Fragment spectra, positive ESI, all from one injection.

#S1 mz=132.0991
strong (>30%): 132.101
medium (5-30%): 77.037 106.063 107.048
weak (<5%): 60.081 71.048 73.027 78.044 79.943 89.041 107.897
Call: Mass differences fit C3H9N to 73.027. Low-mass fragments fit 73.027 C3H5O2+, 60.081 C3H10N+. Observed at 0.3 min.

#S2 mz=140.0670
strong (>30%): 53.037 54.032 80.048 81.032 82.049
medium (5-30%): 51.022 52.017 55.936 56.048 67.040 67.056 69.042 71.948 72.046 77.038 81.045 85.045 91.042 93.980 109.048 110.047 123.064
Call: Ion formula probably C5H11NNaO2+. Another ion of the same compound would help confirm this. Confidence 0.75. Observed at 0.4 min.
Assigned peaks: 51.022: C4H3+ (CH8NNaO2 lost); 56.048: C3H6N+ (C2H5NaO2 lost); 72.046: C3H6NO+ (C2H5NaO lost)

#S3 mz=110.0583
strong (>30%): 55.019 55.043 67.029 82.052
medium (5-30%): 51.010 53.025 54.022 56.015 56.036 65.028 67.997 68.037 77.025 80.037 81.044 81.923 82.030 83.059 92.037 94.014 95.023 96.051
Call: Low-mass fragments fit 67.029 C3H3N2+. Observed at 0.4 min.

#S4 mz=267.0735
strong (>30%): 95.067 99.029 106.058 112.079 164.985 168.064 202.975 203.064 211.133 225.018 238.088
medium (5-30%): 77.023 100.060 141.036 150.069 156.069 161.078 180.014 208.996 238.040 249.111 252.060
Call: Ion formula probably C10H16N2NaO3S+. A better scan would help confirm this. Much of the strong signal is not assigned to this ion. Observed at 0.5 min.

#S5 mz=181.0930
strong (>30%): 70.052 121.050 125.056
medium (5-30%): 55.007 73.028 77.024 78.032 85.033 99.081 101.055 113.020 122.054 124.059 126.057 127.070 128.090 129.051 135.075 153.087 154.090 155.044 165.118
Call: Low-mass fragments fit 73.028 C3H5O2+. Formula candidates: C4H13N4O4+ 0.12. Observed at 0.5 min.

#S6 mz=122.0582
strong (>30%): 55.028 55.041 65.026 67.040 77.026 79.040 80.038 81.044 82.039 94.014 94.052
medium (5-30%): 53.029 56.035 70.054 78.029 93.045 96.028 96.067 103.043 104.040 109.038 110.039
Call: Ion formula probably C7H8NO+. A better scan would help confirm this. Much of the strong signal is not assigned to this ion. Observed at 0.5 min.

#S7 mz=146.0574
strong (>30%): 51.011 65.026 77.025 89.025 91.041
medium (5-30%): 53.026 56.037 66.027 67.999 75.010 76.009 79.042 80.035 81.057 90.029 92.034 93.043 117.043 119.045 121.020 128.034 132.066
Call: Ion formula probably C7H9NNaO+. Another ion of the same compound would help confirm this. Confidence 0.80. Observed at 0.6 min.
Assigned peaks: 119.045: C6H8NaO+ (HCN lost)

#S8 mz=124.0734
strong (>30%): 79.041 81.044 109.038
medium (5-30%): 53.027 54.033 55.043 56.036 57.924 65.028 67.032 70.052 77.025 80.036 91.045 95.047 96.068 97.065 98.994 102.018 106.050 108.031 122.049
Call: No confident match or formula. Observed at 0.6 min.

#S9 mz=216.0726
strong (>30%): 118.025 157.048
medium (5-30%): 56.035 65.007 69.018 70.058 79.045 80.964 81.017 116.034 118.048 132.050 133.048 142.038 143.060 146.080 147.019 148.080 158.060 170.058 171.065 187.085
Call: Low-mass fragments fit 146.080 C6H12NO3+. Observed at 0.7 min.

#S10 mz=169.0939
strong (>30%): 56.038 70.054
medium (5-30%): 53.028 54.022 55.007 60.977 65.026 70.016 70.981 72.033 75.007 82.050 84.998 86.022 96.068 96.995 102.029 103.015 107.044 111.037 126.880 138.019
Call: Low-mass fragments fit 86.022 C3H4NO2+. Observed at 0.7 min.

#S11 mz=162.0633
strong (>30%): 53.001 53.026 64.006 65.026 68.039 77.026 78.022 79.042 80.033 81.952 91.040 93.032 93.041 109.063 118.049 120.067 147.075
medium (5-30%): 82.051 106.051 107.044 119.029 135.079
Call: Low-mass fragments fit 118.049 C4H8NO3+. Observed at 0.9 min.

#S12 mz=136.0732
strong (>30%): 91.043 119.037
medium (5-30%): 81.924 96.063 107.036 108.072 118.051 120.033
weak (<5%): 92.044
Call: Ion formula probably C6H11NNaO+. Another ion of the same compound would help confirm this. Much of the strong signal is not assigned to this ion. Observed at 1.0 min.

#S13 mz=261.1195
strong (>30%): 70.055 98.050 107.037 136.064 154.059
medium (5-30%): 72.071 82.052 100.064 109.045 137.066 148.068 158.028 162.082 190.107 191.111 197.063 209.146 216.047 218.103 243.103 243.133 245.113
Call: Composition C14H17N2O3+; not identified further. A better scan would help confirm this. Much of the strong signal is not assigned to this ion. Observed at 1.0 min.

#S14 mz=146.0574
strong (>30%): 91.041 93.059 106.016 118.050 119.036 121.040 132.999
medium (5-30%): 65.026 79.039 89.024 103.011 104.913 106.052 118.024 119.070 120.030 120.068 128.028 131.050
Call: Ion formula probably C7H9NNaO+. A better scan would help confirm this. Observed at 1.1 min.

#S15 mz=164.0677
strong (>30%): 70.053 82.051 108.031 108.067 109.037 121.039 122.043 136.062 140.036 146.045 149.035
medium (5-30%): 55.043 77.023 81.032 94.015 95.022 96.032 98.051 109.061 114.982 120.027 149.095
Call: Ion formula probably C7H11NNaO2+. Another ion of the same compound would help confirm this. Observed at 1.1 min.

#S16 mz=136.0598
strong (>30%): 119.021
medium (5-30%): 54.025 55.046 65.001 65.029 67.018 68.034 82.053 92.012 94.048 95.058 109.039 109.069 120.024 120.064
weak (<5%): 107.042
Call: Ion formula probably C5H6N5+. A better scan would help confirm this. Observed at 1.2 min.

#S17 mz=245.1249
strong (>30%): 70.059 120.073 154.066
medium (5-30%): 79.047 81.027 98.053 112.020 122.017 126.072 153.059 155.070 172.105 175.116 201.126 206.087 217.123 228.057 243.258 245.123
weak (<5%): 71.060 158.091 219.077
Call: Ion formula probably C14H17N2O2+. A better scan would help confirm this. Much of the strong signal is not assigned to this ion. Observed at 1.2 min.

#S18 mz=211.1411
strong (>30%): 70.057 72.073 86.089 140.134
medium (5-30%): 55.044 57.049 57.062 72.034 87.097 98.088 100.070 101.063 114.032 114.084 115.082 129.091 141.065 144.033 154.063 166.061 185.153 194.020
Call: Ion formula probably C11H19N2O2+. A better scan would help confirm this. Much of the strong signal is not assigned to this ion. Observed at 1.3 min.

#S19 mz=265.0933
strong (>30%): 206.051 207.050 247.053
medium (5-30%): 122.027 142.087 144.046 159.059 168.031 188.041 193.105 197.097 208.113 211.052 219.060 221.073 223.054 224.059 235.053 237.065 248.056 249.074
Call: Ion formula probably C16H13N2O2+. A better scan would help confirm this. Observed at 1.3 min.

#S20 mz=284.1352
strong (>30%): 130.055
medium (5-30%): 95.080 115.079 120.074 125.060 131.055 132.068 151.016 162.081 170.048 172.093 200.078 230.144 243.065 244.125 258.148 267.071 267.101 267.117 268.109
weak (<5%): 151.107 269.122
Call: Composition C16H18N3O2+; not identified further. A better scan would help confirm this. Much of the strong signal is not assigned to this ion. Observed at 1.3 min.

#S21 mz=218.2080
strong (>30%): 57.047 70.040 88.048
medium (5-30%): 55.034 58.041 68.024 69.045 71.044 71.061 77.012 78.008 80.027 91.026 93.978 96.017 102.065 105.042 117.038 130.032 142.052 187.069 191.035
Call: No annotation. Observed at 1.4 min.

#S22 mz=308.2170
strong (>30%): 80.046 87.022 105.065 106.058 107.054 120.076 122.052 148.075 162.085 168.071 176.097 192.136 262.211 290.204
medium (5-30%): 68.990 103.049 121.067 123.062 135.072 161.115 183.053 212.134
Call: Mass differences fit CH2O2 to 262.211. Low-mass fragments fit 103.049 C3H7N2O2+. Observed at 1.6 min.

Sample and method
Sample origin: Antarctic bacteria
Acquired on: Agilent QTOF
Study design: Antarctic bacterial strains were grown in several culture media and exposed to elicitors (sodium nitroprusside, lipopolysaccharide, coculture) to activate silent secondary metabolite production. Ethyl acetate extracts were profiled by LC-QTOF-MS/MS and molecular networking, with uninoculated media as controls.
This injection: treatment: untreated control; medium: GYA
Project: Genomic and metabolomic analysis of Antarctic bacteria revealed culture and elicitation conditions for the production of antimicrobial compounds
Keywords: Metabolome, Antarctic, Bacteria
